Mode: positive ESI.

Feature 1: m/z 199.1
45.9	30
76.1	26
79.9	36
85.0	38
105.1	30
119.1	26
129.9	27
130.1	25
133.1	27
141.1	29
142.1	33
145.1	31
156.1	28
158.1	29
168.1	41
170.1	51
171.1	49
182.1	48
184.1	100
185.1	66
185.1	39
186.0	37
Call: Tentative composition C13H15N2+. RT 694 s.

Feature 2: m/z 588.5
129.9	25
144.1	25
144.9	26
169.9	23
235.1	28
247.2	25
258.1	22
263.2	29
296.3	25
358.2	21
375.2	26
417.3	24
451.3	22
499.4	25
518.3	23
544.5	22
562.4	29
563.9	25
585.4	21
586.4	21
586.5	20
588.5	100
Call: Tentative composition C36H71NNaO3+. Another ion of the same compound would help confirm this. RT 738 s.

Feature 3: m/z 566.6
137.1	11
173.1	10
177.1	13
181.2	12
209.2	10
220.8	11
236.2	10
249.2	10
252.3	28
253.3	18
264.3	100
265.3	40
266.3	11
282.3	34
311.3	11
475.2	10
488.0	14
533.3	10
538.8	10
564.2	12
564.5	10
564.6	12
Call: Tentative composition C36H72NO3+. RT 739 s.

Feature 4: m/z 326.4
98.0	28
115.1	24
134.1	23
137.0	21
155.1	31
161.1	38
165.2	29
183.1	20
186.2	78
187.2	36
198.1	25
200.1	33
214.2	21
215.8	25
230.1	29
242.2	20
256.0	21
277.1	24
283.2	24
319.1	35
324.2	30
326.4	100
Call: Tentative composition C22H48N+. A better scan would help confirm this. RT 760 s.

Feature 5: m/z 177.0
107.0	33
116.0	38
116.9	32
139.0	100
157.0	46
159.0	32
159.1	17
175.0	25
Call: Tentative composition CH7O6P2+. RT 837 s.

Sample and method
Source: Homo sapiens
Mass spectrometer: maXis
Study design: Longitudinal sputum from cystic fibrosis patients was profiled by LC-MS/MS to see how pulmonary exacerbation, treatment and recovery change the sputum metabolome. Samples come from several patients, with one patient followed in depth, including daily samples through treatment of one exacerbation.
Material: sputum
Method: LC-MS/MS positive mode, maXis qTOF
Extract: ethyl acetate then methanol
Clinical group: cystic fibrosis
Project: Longitudinal CF Sputum Through Exacerbation UPLC-MS/MS
